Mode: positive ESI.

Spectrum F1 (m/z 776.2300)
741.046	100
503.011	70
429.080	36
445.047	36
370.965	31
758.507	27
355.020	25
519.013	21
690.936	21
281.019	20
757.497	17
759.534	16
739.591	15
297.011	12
Reads as siloxane background ion. A better scan would help confirm this. Eluted at 13.9 min.

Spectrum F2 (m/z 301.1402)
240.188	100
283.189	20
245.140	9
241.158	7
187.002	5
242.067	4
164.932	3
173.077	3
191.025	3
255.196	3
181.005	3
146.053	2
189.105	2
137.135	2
The ion is C16H22NaO4+. Another ion of the same compound would help confirm this. Eluted at 14.1 min.

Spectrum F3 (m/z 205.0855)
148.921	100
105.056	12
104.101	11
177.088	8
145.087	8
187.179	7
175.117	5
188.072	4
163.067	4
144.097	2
Tentative composition C12H13O3+. A better scan would help confirm this. Some main peaks are unassigned, so the spectrum may be mixed. Eluted at 14.1 min.

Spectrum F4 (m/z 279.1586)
149.023	100	C8H5O3+
Ion C16H23O4+, likely [M+H]+ of C16H22O4; structure open. Class: Benzene and substituted derivatives. Eluted at 14.2 min.
Candidates for C16H22O4 [M+H]+, with the chance of each: Dibutyl phthalate, CCCCOC(=O)c1ccccc1C(=O)OCCCC (26%); Diisobutyl phthalate, CC(C)COC(=O)c1ccccc1C(=O)OCC(C)C (7%); Octyl hydrogen phthalate, CCCCCCCCOC(=O)c1ccccc1C(=O)O (6%); something else (61%)

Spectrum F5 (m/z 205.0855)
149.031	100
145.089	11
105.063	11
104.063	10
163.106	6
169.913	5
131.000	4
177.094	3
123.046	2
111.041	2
The ion is C12H13O3+. A better scan would help confirm this. Some main peaks are unassigned, so the spectrum may be mixed. Eluted at 14.5 min.

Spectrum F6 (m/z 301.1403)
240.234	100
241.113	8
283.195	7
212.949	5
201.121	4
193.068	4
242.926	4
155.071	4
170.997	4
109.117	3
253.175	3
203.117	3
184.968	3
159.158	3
The ion is C16H22NaO4+. Another ion of the same compound would help confirm this. Eluted at 14.7 min.

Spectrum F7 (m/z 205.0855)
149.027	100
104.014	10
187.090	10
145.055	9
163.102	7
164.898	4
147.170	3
Tentative composition C12H13O3+. A better scan would help confirm this. Some main peaks are unassigned, so the spectrum may be mixed. Eluted at 15.0 min.

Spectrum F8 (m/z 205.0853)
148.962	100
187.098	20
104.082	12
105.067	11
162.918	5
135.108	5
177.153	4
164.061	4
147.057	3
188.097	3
Tentative composition C12H13O3+. A better scan would help confirm this. Some main peaks are unassigned, so the spectrum may be mixed. Eluted at 15.6 min.

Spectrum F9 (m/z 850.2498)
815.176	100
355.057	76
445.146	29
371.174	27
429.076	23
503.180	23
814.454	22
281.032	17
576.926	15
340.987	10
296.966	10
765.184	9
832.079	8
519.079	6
Reads as siloxane background ion. A better scan would help confirm this. Eluted at 15.7 min.

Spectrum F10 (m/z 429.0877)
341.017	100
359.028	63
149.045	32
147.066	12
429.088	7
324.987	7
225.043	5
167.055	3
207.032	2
Reads as siloxane background ion. Eluted at 16.2 min.

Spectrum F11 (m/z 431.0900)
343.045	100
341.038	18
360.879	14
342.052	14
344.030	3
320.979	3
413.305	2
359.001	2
Reads as inorganic or metal-containing ion. A better scan would help confirm this. Eluted at 16.3 min.

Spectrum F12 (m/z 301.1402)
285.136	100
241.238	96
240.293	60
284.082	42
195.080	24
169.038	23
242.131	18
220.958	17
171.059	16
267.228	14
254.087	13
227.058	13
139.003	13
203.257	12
The ion is C16H22NaO4+. Another ion of the same compound would help confirm this. Eluted at 16.5 min.

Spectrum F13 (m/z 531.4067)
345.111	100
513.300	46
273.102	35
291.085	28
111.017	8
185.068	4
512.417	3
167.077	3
Tentative composition C30H59O5S+. A better scan would help confirm this. Some main peaks are unassigned, so the spectrum may be mixed. Eluted at 16.6 min.

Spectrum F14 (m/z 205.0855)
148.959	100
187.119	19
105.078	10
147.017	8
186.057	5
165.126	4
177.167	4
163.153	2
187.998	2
Tentative composition C12H13O3+. A better scan would help confirm this. Some main peaks are unassigned, so the spectrum may be mixed. Eluted at 16.7 min.

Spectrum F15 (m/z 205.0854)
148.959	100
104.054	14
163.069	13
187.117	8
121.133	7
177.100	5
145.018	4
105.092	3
Tentative composition C12H13O3+. A better scan would help confirm this. Some main peaks are unassigned, so the spectrum may be mixed. Eluted at 17.1 min.

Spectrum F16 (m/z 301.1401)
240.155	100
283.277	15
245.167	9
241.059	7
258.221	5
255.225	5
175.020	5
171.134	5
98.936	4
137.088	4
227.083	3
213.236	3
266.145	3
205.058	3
The ion is C16H22NaO4+. Another ion of the same compound would help confirm this. Eluted at 17.4 min.

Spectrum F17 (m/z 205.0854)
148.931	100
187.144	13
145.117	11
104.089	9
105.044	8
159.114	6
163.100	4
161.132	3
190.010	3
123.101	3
Tentative composition C12H13O3+. A better scan would help confirm this. Some main peaks are unassigned, so the spectrum may be mixed. Eluted at 17.5 min.

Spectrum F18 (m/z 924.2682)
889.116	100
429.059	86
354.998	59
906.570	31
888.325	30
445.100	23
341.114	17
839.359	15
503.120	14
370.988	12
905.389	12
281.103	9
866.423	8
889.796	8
Reads as siloxane background ion. A better scan would help confirm this. Eluted at 17.6 min.

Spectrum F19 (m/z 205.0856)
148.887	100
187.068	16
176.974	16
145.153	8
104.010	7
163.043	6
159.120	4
Tentative composition C12H13O3+. A better scan would help confirm this. Some main peaks are unassigned, so the spectrum may be mixed. Eluted at 17.9 min.

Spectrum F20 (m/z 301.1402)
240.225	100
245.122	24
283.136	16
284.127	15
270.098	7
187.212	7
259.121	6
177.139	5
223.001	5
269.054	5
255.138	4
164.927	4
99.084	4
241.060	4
The ion is C16H22NaO4+. Another ion of the same compound would help confirm this. Eluted at 18.2 min.

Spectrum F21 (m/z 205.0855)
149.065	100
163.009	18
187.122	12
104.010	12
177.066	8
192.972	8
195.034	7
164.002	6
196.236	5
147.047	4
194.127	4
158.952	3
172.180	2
The ion is C12H13O3+. A better scan would help confirm this. Some main peaks are unassigned, so the spectrum may be mixed. Eluted at 18.5 min.

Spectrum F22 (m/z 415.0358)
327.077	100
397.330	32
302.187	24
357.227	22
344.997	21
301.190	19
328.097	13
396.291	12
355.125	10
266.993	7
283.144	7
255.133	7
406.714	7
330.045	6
Reads as inorganic or metal-containing ion. A better scan would help confirm this. Eluted at 18.5 min.

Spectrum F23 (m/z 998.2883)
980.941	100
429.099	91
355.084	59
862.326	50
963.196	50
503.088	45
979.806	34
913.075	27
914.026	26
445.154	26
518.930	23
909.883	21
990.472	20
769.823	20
Reads as siloxane background ion. A better scan would help confirm this. Eluted at 19.0 min.

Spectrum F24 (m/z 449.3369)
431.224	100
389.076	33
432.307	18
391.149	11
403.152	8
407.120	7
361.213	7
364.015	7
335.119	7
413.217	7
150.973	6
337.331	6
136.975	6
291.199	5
Tentative composition C26H45N2O4+. Some main peaks are unassigned, so the spectrum may be mixed. Eluted at 19.2 min.

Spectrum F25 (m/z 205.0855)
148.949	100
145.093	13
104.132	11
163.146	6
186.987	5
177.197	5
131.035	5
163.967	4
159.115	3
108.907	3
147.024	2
Tentative composition C12H13O3+. A better scan would help confirm this. Some main peaks are unassigned, so the spectrum may be mixed. Eluted at 19.6 min.

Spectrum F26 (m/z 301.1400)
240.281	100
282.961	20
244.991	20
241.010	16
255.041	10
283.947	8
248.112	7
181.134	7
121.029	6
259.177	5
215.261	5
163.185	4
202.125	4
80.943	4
The ion is C16H22NaO4+. Another ion of the same compound would help confirm this. Eluted at 20.5 min.

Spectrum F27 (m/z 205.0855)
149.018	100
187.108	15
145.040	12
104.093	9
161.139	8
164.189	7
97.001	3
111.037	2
Tentative composition C12H13O3+. A better scan would help confirm this. Some main peaks are unassigned, so the spectrum may be mixed. Eluted at 20.7 min.

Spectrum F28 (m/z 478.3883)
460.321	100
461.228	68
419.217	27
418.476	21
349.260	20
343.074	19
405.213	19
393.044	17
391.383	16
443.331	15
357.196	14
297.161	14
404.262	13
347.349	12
Tentative composition C29H52NO4+. Another ion of the same compound would help confirm this. Some main peaks are unassigned, so the spectrum may be mixed. Eluted at 20.8 min.

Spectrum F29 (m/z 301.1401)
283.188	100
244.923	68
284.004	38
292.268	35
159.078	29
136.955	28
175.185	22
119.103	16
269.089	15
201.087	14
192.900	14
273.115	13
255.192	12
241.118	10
The ion is C16H22NaO4+. Another ion of the same compound would help confirm this. Eluted at 20.9 min.

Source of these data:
Mass spectrometer: LTQ Velos ETD
Sample: method: LC-MS/MS lipidomics, positive mode; run type: blank
Study: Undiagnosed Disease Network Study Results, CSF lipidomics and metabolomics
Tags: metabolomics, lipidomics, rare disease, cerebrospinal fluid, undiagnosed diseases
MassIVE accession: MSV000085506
